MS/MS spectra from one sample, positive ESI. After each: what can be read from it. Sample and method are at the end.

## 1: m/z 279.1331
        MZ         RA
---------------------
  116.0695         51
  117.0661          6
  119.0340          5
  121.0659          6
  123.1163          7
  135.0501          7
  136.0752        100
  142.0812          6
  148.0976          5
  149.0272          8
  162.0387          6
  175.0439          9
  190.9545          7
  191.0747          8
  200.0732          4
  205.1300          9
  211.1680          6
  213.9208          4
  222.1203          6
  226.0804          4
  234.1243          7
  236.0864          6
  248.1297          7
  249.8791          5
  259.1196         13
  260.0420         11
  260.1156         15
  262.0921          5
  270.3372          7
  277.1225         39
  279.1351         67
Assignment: Low-mass fragments fit 136.0752 C8H10NO+, 123.1163 C9H15+, 116.0695 C5H10NO2+. Commonly read as 136.0752 (tyrosine immonium), though other structures fit. Retention time: 128 s.

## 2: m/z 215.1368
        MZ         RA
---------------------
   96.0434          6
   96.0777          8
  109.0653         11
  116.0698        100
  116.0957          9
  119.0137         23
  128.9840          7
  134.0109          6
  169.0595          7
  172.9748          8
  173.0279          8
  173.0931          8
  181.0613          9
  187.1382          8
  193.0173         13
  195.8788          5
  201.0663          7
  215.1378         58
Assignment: Low-mass fragments fit 116.0698 C5H10NO2+. Retention time: 93 s.

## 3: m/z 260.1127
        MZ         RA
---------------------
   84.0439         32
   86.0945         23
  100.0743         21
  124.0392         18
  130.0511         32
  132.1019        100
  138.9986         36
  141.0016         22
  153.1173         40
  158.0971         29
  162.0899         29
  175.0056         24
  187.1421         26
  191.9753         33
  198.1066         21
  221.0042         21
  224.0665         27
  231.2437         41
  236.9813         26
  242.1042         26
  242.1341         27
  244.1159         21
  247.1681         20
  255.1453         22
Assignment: Low-mass fragments fit 132.1019 C6H14NO2+, 124.0392 C6H6NO2+, 84.0439 C4H6NO+. Commonly read as 84.0439 (glutamate or glutamine fragment), though other structures fit. Retention time: 131 s.

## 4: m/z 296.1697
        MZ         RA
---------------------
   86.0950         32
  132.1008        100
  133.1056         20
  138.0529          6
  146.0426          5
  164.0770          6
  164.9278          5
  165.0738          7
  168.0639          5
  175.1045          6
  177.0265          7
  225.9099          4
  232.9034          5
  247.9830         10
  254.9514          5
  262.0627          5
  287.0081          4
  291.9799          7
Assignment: Best ion formula, uncertain: C12H26NO7+. This scan alone may not settle the call. Retention time: 36 s.
Peaks:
  132.1008: C6H14NO2+
  86.0950: C5H12N+

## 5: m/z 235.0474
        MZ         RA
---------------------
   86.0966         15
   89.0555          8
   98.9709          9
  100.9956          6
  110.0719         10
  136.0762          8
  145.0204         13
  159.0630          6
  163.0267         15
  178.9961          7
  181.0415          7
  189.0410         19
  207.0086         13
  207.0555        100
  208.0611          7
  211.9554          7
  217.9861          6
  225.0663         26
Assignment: Reads as metal adduct ion. Retention time: 42 s.

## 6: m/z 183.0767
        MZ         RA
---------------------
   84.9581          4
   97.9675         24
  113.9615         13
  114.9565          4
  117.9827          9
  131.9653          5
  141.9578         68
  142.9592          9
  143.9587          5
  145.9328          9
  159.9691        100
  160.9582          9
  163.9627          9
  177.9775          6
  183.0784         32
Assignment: Reads as inorganic or metal-containing ion. Retention time: 82 s.

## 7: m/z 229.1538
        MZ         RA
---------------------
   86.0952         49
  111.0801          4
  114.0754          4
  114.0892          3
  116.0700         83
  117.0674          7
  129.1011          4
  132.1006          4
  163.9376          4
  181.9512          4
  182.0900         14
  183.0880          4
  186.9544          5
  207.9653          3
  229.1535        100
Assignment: C11H21N2O3+; most likely C11H20N2O3 as [M+H]+. No structure assigned. Likely class: Carboxylic acids and derivatives. This scan alone may not settle the call. Retention time: 131 s.
Peaks:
  229.1535: C11H21N2O3+ precursor
  132.1006: C6H14NO2+
  129.1011: C6H13N2O+
  116.0700: C5H10NO2+
  111.0801: C7H11O+
  86.0952: C5H12N+

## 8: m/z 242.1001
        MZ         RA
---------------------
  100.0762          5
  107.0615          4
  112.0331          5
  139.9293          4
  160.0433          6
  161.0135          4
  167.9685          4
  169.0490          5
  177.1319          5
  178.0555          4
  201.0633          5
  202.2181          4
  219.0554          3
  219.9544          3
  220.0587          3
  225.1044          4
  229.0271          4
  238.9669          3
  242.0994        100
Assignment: Ion formula C9H17NNaO5+; adduct and structure open. This ion alone may not settle the call. Retention time: 109 s.

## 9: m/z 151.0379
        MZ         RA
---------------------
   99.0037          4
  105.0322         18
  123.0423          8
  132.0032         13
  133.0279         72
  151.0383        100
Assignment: C8H7O3+; most likely C8H6O3 as [M+H]+. No structure assigned. Retention time: 130 s.
Peaks:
  151.0383: C8H7O3+ precursor
  133.0279: C8H5O2+
  105.0322: C7H5O+

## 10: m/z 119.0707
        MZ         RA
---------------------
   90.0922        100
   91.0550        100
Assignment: Best ion formula, uncertain: C5H11O3+. This scan alone may not settle the call. Retention time: 37 s.

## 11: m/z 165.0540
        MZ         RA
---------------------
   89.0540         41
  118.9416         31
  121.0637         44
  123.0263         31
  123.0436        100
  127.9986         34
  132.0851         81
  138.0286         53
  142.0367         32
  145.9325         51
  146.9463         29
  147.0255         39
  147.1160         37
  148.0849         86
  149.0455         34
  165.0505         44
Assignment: Best ion formula, uncertain: C9H9O3+. This scan alone may not settle the call. Some main peaks are unassigned, so the spectrum may be mixed. Retention time: 33 s.

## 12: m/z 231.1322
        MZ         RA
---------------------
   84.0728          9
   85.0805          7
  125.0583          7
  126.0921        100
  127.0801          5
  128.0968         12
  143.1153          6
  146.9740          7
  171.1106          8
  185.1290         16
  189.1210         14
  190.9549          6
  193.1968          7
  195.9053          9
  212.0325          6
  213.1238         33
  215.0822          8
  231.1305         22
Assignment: Best ion formula, uncertain: C10H19N2O4+. This spectrum alone may not be enough to confirm it. Retention time: 107 s.

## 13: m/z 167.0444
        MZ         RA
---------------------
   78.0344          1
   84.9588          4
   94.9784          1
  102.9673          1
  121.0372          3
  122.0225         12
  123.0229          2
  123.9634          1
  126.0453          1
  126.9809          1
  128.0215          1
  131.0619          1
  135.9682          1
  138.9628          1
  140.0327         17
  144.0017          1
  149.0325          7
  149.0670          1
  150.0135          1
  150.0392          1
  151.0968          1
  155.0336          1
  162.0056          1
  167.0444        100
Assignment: C7H7N2O3+; most likely C7H6N2O3 as [M+H]+. No structure assigned. This scan alone may not settle the call. Retention time: 118 s.
Peaks:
  167.0444: C7H7N2O3+ precursor
  140.0327: C6H6NO3+
  122.0225: C6H4NO2+
  78.0344: C5H4N+

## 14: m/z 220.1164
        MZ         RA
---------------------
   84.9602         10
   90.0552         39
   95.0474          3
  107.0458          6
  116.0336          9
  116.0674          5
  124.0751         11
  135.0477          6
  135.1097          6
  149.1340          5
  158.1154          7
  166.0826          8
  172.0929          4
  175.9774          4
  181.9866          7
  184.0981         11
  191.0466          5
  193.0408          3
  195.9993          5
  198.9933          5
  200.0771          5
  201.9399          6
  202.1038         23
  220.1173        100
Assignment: Best ion formula, uncertain: C9H18NO5+. This scan alone may not settle the call. Retention time: 105 s.

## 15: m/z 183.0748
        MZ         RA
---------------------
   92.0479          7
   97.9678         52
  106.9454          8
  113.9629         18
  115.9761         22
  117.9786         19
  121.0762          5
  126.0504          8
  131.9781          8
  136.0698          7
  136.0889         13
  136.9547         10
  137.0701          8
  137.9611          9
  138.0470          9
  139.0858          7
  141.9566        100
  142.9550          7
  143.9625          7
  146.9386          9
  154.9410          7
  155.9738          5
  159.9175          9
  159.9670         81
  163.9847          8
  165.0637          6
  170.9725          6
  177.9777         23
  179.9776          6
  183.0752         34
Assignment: Reads as inorganic or metal-containing ion. Retention time: 90 s.

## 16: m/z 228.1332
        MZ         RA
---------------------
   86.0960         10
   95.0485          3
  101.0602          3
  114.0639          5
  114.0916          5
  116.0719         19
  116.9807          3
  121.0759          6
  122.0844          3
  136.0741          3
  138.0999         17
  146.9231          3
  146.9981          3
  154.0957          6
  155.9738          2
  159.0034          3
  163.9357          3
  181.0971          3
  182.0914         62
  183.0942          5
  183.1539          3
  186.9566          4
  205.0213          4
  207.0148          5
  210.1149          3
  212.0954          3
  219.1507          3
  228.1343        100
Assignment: Best ion formula, uncertain: C10H18N3O3+. This spectrum alone may not be enough to confirm it. Retention time: 130 s.
Peaks:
  228.1343: C10H18N3O3+ precursor
  182.0914: C8H12N3O2+
  181.0971: C9H13N2O2+
  154.0957: C7H12N3O+
  136.0741: C8H10NO+
  121.0759: C7H9N2+
  114.0916: C6H12NO+
  101.0602: C5H9O2+
  95.0485: C6H7O+
  86.0960: C5H12N+

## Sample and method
Source: Homo sapiens
Acquired on: maXis impact HD
Preparation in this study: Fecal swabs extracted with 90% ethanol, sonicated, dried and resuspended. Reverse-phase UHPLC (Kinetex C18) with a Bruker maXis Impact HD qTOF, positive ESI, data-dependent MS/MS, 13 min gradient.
Material: stool (fecal swab)
Extract: 90% ethanol-water
Method: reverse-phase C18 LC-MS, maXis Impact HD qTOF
Data set: American Gut Phase 1 - Metabolomics
MassIVE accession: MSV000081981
